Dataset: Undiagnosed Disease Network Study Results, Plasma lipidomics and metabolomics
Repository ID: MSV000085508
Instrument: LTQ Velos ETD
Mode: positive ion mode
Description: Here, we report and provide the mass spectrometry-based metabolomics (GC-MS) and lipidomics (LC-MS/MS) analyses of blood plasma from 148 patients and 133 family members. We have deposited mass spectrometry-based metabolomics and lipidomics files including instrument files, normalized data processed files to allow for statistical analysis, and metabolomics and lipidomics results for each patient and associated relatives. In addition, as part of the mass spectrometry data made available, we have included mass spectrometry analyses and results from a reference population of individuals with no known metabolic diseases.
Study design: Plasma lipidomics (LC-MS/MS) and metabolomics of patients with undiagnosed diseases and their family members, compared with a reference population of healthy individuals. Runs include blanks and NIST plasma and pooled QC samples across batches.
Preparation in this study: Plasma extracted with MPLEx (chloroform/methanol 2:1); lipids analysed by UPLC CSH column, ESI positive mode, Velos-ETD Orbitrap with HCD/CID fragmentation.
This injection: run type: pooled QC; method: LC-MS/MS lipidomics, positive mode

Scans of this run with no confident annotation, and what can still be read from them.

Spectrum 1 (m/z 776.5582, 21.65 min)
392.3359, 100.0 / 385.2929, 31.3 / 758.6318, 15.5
Composition C45H79NO7P+; not identified further. A better scan would help confirm this.

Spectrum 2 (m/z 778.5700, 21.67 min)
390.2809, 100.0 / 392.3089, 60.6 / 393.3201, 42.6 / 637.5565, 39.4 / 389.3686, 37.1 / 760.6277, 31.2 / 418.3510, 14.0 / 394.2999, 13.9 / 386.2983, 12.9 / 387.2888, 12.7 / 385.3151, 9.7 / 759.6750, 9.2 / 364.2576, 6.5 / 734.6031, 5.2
Ion C45H81NO7P+, likely [M+H]+ of C45H80NO7P; structure open. Likely class: Glycerophospholipids. A better scan would help confirm this.
Peak formulas, by exact mass: 387.2888 C25H39O3+; 390.2809 C27H36NO+; 637.5565 C43H73O3+

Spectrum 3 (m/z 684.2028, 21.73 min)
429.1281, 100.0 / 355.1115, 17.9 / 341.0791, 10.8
Reads as siloxane background ion. A better scan would help confirm this.

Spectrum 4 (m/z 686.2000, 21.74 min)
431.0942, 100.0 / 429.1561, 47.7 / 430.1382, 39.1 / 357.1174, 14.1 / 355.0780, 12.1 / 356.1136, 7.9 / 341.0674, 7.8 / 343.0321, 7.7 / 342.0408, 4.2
Reads as siloxane background ion. A better scan would help confirm this.

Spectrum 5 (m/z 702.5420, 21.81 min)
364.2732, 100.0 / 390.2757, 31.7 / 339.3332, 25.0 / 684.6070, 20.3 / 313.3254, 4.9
Ion formula probably C39H77NO7P+.
Peak formulas, by exact mass: 390.2757 C20H41NO4P+

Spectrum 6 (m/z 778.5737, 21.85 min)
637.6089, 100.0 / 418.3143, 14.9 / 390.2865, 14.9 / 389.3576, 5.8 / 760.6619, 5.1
Ion formula probably C45H81NO7P+.

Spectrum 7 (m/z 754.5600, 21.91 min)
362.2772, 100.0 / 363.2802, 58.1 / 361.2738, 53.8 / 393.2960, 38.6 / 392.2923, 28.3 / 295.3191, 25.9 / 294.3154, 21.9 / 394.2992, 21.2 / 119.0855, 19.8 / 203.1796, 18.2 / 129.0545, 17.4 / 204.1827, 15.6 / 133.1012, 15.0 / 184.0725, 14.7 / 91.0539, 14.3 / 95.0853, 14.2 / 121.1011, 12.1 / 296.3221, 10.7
By mass alone: 133.1012 C10H13+, 129.0545 C6H9O3+, 121.1011 C9H13+, 119.0855 C9H11+, 95.0853 C7H11+, 91.0539 C7H7+. No confident formula. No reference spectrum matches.

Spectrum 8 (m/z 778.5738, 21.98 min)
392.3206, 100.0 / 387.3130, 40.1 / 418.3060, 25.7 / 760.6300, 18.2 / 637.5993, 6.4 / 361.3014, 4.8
Ion formula probably C45H81NO7P+. A better scan would help confirm this.
Peak formulas, by exact mass: 387.3130 C25H41NO2+•

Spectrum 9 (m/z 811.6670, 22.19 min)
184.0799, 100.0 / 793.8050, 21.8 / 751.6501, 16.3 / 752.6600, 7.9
Ion formula probably C47H92N2O6P+. A better scan would help confirm this.

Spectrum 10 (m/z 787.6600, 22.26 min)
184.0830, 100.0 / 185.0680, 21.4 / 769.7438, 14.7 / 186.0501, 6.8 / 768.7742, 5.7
Ion formula probably C45H90N2O6P+. What was isolated is the M+2 isotope of that ion.

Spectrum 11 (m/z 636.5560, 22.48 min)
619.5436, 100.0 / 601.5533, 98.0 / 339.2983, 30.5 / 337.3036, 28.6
Ion formula probably C39H74NO5+. A better scan would help confirm this. Some main peaks are unassigned, so the spectrum may be mixed.

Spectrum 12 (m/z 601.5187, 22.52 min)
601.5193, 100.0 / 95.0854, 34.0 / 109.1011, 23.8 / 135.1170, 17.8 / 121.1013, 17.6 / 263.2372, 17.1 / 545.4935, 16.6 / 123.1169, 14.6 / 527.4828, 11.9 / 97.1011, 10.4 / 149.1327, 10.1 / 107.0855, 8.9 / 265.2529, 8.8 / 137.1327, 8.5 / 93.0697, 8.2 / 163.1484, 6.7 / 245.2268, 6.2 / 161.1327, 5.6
Ion formula probably C39H69O4+.
Peak formulas, by exact mass: 93.0697 C7H9+; 95.0854 C7H11+; 97.1011 C7H13+; 107.0855 C8H11+; 109.1011 C8H13+; 121.1013 C9H13+; 123.1169 C9H15+; 135.1170 C10H15+; 137.1327 C10H17+; 149.1327 C11H17+; 161.1327 C12H17+; 163.1484 C12H19+; 245.2268 C18H29+; 263.2372 C18H31O+; 265.2529 C18H33O+; 527.4828 C36H63O2+ (C3H6O2 lost); 545.4935 C36H65O3+ (C3H4O lost); 601.5193 precursor

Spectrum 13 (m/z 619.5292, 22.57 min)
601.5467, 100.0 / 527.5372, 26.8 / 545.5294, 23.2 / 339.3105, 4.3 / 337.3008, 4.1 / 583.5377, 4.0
Reads as inorganic or metal-containing ion.

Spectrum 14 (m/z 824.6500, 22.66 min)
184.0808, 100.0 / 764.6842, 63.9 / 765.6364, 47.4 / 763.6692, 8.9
Ion formula probably C48H91NO7P+. A better scan would help confirm this.

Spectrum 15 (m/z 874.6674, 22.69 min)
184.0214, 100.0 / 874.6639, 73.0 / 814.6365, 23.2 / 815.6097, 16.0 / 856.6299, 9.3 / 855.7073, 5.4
Composition C52H93NO7P+; not identified further. A better scan would help confirm this. Some main peaks are unassigned, so the spectrum may be mixed.

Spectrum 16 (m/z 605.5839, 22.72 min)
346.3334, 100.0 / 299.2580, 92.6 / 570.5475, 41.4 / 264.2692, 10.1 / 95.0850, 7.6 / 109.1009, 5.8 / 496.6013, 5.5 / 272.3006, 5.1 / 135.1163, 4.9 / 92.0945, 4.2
Reads as inorganic or metal-containing ion. A better scan would help confirm this.

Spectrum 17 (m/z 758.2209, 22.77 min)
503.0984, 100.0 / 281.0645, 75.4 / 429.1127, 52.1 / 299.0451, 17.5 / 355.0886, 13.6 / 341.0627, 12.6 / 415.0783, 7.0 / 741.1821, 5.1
Reads as siloxane background ion. A better scan would help confirm this.

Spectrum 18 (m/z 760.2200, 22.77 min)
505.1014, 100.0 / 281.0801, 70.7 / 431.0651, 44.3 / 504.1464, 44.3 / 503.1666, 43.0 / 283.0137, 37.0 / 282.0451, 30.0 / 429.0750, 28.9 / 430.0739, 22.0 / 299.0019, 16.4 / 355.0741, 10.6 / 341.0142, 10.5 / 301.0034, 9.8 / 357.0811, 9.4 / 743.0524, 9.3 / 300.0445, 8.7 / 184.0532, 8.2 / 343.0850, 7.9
Reads as siloxane background ion. A better scan would help confirm this.

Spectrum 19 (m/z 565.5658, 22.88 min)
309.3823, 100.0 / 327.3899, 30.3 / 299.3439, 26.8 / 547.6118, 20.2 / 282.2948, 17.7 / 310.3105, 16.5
Composition C36H73N2O2+; not identified further. A better scan would help confirm this. Some main peaks are unassigned, so the spectrum may be mixed.

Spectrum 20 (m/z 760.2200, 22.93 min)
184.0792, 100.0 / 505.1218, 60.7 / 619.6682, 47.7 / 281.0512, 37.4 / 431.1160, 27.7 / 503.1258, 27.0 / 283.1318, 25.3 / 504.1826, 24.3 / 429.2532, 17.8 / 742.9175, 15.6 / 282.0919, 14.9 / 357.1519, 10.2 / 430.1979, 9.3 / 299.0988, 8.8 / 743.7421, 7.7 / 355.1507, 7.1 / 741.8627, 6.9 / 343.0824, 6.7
Reads as siloxane background ion. A better scan would help confirm this.

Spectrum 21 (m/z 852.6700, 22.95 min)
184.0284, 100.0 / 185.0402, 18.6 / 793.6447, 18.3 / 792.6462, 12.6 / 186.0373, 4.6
Ion formula probably C50H93NO7P+. What was isolated is the M+2 isotope of that ion.

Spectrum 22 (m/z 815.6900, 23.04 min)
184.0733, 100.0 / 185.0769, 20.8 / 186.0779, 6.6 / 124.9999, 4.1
Tentatively the lipid SM 42:2;O2 (C47H93N2O6P, [M+H]+). What was isolated is the M+2 isotope of that ion.

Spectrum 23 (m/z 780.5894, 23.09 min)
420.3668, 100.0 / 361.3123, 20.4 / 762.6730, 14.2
Ion formula probably C45H83NO7P+.

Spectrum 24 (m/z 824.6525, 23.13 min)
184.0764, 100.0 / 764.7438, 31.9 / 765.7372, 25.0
Likely the lipid PC O-40:4 (C48H90NO7P, [M+H]+).
Peak formulas, by exact mass: 184.0764 C12H10NO+

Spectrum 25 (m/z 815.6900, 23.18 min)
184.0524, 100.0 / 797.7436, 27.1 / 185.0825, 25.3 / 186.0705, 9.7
Likely the lipid SM 42:2;O2 (C47H93N2O6P, [M+H]+). What was isolated is the M+2 isotope of that ion.
